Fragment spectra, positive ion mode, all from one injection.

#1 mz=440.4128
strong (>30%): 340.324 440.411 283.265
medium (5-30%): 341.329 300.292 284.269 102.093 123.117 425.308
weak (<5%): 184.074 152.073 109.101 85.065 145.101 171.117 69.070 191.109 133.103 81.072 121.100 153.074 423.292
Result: C27H54NO3+; most likely C27H53NO3 as [M+H]+. No structure assigned. Eluted at 445 s.
Chance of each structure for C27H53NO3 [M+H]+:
CCCCCCCCCCCCCCCC(=O)OCCN1C(C)(C)CC(O)CC1(C)C (in silico): 0.20
other: 0.80
Assigned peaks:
123.117 = C9H15+
283.265 = C18H35O2+
300.292 = C18H38NO2+
340.324 = C21H42NO2+
440.411 = C27H54NO3+ (precursor)

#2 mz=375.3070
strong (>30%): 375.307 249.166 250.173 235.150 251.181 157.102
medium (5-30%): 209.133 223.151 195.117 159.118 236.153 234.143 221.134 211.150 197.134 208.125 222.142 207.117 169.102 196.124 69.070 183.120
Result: Tentative composition C28H39+. Another ion of the same compound would help confirm this. Eluted at 435 s.
Assigned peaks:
69.070 = C5H9+
157.102 = C12H13+
159.118 = C12H15+
169.102 = C13H13+
195.117 = C15H15+
196.124 = C15H16+•
197.134 = C15H17+
207.117 = C16H15+
208.125 = C16H16+•
209.133 = C16H17+
211.150 = C16H19+
221.134 = C17H17+
222.142 = C17H18+•
249.166 = C19H21+
250.173 = C19H22+•
251.181 = C19H23+
375.307 = C28H39+ (precursor)

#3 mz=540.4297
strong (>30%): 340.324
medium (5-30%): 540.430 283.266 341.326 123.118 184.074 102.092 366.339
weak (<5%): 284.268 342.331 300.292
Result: C31H58NO6+; most likely C31H57NO6 as [M+H]+. No structure assigned. Likely class: Fatty Acyls. Eluted at 450 s.
Chance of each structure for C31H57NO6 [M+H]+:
CCCCCCCCCCCCCCCC(=O)OCCN1C(C)(C)CC(OC(=O)CCC(=O)O)CC1(C)C (in silico): 0.23
other: 0.77
Assigned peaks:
102.092 = C5H12NO+
123.118 = C9H15+
184.074 = C9H12O4+•
340.324 = C21H42NO2+
366.339 = C23H44NO2+
540.430 = C31H58NO6+ (precursor)

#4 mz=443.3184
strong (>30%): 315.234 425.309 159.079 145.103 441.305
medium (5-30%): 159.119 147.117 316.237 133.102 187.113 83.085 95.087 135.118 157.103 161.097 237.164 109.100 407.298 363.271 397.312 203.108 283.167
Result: Tentative composition C28H43O4+. A better scan would help confirm this. Eluted at 455 s.
Chance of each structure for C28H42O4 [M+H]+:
Paxisterol, C=C(CCC1(C)OC2OC3CC1C21CCC2C4(C)CCC(O)CC4CC4OC42C31)C(C)C: 0.10
other: 0.90
Assigned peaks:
95.087 = C7H11+
133.102 = C10H13+
135.118 = C10H15+
147.117 = C11H15+
161.097 = C11H13O+
187.113 = C13H15O+
237.164 = C18H21+
315.234 = C21H31O2+
397.312 = C27H41O2+
407.298 = C28H39O2+

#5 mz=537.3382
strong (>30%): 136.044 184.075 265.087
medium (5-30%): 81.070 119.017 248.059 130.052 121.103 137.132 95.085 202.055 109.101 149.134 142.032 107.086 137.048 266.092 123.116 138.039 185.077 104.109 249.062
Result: Low-mass fragments fit 149.134 C11H17+, 137.132 C10H17+, 123.116 C9H15+, 109.101 C8H13+, 107.086 C8H11+, 95.085 C7H11+, 81.070 C6H9+. Formula: undetermined. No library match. Eluted at 424 s.

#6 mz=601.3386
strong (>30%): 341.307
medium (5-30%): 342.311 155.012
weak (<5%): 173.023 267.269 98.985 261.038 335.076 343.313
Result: Probably LPI 18:0, C27H53O12P, as [M+H]+. Eluted at 426 s.
Assigned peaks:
155.012 = C3H8O5P+
341.307 = C21H41O3+

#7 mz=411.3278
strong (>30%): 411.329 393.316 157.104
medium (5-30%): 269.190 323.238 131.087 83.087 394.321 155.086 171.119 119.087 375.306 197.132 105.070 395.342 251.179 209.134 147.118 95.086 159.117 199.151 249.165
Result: Tentative composition C28H43O2+. Likely class: Steroids and steroid derivatives. Eluted at 424 s.
Assigned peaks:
95.086 = C7H11+
105.070 = C8H9+
147.118 = C11H15+
155.086 = C12H11+
159.117 = C12H15+
209.134 = C16H17+
251.179 = C19H23+
269.190 = C19H25O+
323.238 = C23H31O+
375.306 = C28H39+
393.316 = C28H41O+
411.329 = C28H43O2+ (precursor)

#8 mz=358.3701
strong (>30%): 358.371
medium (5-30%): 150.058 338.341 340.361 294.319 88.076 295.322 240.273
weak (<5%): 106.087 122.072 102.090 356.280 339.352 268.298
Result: Tentative composition C22H48NO2+. A better scan would help confirm this. Eluted at 454 s.

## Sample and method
Source given for the study: food metagenome
Instrument: maXis
Preparation in this study: Foods extracted in ethanol; C18 reversed-phase UHPLC on a Bruker maXis Impact, positive polarity LC-MS/MS.
This injection: material: food; extract: ethanol; dose: 1x dilution; method: C18 RP-UHPLC, positive mode, maXis Impact
Project: FOOD Project - Plate 1
